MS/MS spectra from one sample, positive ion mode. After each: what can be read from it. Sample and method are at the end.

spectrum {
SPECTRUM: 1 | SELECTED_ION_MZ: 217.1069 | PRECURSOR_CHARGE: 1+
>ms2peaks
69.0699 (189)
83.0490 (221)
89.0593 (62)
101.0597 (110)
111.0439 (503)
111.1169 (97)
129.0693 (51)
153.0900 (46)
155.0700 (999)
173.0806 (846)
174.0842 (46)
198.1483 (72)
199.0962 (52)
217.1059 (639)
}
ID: [M+H]+ of C10H16O5; best candidate, uncertain: Lactone G (AA-DEG), O=C1CCCCC(=O)OCCOCCO1. (p = 0.66). Elutes at 9.1 min.
Structure candidates, most likely first: 66% Lactone G (AA-DEG), O=C1CCCCC(=O)OCCOCCO1 as [M+H]+; 7% bis(2-hydroxyethyl) hexanedioate, O=C(CCCCC(=O)OCCO)OCCO as [M+H-H2O]+; 6% 6-[2-(2-hydroxyethoxy)ethoxy]-6-oxohexanoic acid, O=C(O)CCCCC(=O)OCCOCCO as [M+H-H2O]+; 21% other
Fragment ions: 217.1059 = precursor; 199.0962 = C10H15O4+ (loss of H2O); 173.0806 = C8H13O4+ (loss of C2H4O); 155.0700 = C8H11O3+ (loss of C2H6O2); 153.0900 = C9H13O2+ (loss of CH2O2 + H2O); 111.1169 = C8H15+; 111.0439 = C6H7O2+; 101.0597 = C5H9O2+; 89.0593 = C4H9O2+; 83.0490 = C5H7O+; 69.0699 = C5H9+

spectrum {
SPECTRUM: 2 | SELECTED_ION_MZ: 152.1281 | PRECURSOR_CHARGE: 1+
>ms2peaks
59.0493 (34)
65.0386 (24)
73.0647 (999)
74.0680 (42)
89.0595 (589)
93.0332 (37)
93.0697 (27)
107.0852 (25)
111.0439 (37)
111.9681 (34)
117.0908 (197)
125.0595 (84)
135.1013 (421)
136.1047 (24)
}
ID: [M+NH4]+ of C6H14O3; best candidate, uncertain: 2-(2-Ethoxyethoxy)ethanol, CCOCCOCCO. (p = 0.50). Elutes at 9.2 min.
Structure candidates for C6H14O3 [M+NH4]+, most likely first: 50% 2-(2-Ethoxyethoxy)ethanol, CCOCCOCCO; 50% other
Fragment ions: 135.1013 = C6H15O3+ (loss of NH3); 117.0908 = C6H13O2+ (loss of H2O + NH3); 89.0595 = C4H9O2+ (loss of C2H9NO); 73.0647 = C4H9O+ (loss of C2H9NO2)

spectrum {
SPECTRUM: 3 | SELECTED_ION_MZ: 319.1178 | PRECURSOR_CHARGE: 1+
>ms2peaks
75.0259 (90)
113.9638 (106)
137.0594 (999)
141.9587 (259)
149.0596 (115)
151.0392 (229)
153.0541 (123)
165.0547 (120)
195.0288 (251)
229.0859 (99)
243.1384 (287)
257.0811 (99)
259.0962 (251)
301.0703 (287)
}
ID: C17H19O6+; most likely C17H18O6 as [M+H]+. No structure assigned. (p = 0.80). Elutes at 9.1 min.
Fragment ions: 259.0962 = C15H15O4+ (loss of C2H4O2); 257.0811 = C15H13O4+ (loss of C2H6O2); 229.0859 = C14H13O3+ (loss of C3H6O3); 195.0288 = C9H7O5+; 165.0547 = C9H9O3+; 153.0541 = C8H9O3+; 151.0392 = C8H7O3+; 149.0596 = C9H9O2+; 137.0594 = C8H9O2+

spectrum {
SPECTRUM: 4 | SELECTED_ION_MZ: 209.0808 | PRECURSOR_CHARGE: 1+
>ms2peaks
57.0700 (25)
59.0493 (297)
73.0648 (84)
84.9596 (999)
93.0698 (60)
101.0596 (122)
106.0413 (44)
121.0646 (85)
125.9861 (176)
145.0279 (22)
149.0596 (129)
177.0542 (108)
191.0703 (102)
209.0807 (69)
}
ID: Composition C11H13O4+; not identified further. Much of the strong signal is not assigned to this ion. Elutes at 9.1 min.

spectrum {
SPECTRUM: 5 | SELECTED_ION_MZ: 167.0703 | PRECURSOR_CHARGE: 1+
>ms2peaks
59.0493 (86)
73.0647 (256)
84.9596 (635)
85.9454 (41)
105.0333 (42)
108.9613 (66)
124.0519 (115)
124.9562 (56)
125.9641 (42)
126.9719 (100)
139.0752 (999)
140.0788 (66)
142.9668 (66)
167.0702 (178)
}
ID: C9H11O3+; most likely C9H10O3 as [M+H]+. No structure assigned. (p = 0.76). Elutes at 9.1 min.
Structure candidates for C9H10O3 [M+H]+, most likely first: 8% COC(C(=O)O)c1ccccc1; 6% Mandelic Acid, Methyl Ester, COC(=O)C(O)c1ccccc1; 86% other
Fragment ions: 167.0702 = precursor; 139.0752 = C8H11O2+ (loss of CO); 124.0519 = C7H8O2+•; 105.0333 = C7H5O+ (loss of C2H6O2); 59.0493 = C3H7O+

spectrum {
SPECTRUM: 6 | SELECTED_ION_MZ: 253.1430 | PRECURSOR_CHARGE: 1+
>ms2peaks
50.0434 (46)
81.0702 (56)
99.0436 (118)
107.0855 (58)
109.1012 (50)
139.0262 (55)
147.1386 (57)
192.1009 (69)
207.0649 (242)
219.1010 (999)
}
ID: Best ion formula, uncertain: C14H21O4+. (p = 0.51). Elutes at 9.1 min.
Structure candidates for C14H20O4 [M+H]+, most likely first: 13% [3-(prop-2-enoyloxymethyl)cyclohexyl]methyl prop-2-enoate, C=CC(=O)OCC1CCCC(COC(=O)C=C)C1; 3% CCC(C)C(=O)c1c(O)c(C)c(O)c(C)c1OC; 84% other
Fragment ions: 219.1010 = C13H15O3+ (loss of CH6O); 109.1012 = C8H13+; 107.0855 = C8H11+; 99.0436 = C5H7O2+; 81.0702 = C6H9+

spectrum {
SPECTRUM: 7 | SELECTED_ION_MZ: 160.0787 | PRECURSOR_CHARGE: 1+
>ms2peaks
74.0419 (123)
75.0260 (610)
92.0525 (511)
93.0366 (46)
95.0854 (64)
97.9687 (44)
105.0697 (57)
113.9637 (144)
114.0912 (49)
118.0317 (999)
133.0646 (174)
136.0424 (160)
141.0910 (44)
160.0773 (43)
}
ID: Best ion formula, uncertain: C7H14NOS+. (p = 0.57). Elutes at 9.2 min.
Fragment ions: 160.0773 = precursor; 118.0317 = C4H8NOS+ (loss of C3H6); 114.0912 = C6H12NO+ (loss of CH2S); 95.0854 = C7H11+ (loss of H3NOS); 93.0366 = C3H9OS+ (loss of C4H5N); 92.0525 = C3H10NS+ (loss of C4H4O); 75.0260 = C3H7S+ (loss of C4H7NO)

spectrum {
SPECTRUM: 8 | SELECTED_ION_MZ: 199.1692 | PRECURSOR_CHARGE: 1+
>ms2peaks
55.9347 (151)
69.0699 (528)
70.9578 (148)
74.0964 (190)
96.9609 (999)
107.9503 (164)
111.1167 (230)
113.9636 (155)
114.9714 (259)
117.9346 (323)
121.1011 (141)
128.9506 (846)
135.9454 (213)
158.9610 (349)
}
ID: Best ion formula, uncertain: C12H23O2+. Much of the strong signal is not assigned to this ion. Elutes at 9.2 min.

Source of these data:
Listed for the study as a whole: Bacteria, Fungi
Instrument: Q Exactive Plus
Study design: Thirty wood species were naturally inoculated, wetted and held at high humidity to study how wood extractive chemistry relates to microbial growth. Wood shavings and surface swab extracts were profiled by reverse phase LC-MS/MS.
Material: wood shavings extract
Extract: 50% methanol soak
Method: reverse phase LC-MS/MS, Q Exactive Plus
Title: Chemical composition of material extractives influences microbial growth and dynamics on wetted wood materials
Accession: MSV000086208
